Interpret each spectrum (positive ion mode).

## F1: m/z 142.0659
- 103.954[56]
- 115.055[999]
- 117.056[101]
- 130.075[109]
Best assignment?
The ion is C10H8N+. A better scan would help confirm this. Confidence 0.97. Eluted at 223 s. Energy setting: 15.
Peaks:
  m/z 115.055 C9H7+ (HCN lost)

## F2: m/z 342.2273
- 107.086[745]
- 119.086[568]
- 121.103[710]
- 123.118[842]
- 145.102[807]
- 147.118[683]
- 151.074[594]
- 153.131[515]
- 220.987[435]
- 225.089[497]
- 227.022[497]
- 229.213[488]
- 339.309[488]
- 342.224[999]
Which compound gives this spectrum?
The ion is C18H32NO5+. A better scan would help confirm this. Much of the strong signal is not assigned to this ion. Eluted at 225 s. Energy setting: 15.

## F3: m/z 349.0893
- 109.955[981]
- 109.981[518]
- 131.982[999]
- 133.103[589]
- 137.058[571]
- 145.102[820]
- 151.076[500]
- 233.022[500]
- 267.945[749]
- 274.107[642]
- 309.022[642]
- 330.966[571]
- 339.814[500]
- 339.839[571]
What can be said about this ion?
Ion formula probably C15H18NaO8+. Much of the strong signal is not assigned to this ion. Eluted at 226 s. Energy setting: 15.

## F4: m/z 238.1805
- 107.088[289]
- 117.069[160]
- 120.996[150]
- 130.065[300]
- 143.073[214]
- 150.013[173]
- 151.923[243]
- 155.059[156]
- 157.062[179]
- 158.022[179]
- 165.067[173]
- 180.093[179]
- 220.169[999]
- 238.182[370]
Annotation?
Ion formula probably C14H24NO2+. Much of the strong signal is not assigned to this ion. Eluted at 226 s. Energy setting: 15.

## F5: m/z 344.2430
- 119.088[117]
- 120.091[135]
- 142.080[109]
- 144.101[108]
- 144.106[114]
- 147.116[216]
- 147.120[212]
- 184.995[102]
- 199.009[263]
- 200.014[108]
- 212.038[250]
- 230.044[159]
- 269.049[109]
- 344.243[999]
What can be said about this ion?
Not annotated. Eluted at 227 s. Energy setting: 15.

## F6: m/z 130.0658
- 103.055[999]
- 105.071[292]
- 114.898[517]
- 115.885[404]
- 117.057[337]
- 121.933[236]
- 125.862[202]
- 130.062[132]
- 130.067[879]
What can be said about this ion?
The ion is C9H8N+. A better scan would help confirm this. Eluted at 230 s. Energy setting: 15.

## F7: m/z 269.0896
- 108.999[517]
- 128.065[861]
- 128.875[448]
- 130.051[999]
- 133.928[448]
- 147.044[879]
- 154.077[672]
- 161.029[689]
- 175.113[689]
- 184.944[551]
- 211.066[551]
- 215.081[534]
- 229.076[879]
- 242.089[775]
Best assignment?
Ion formula probably C13H14N2NaO3+. Another ion of the same compound would help confirm this. Much of the strong signal is not assigned to this ion. Eluted at 231 s. Energy setting: 15.

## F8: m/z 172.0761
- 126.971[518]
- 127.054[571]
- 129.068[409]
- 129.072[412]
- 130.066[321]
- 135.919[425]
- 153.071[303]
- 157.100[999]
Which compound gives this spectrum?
Ion formula probably C11H10NO+. A better scan would help confirm this. Much of the strong signal is not assigned to this ion. Eluted at 231 s. Energy setting: 15.

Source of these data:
Instrument: Waters SYNAPT G2-S
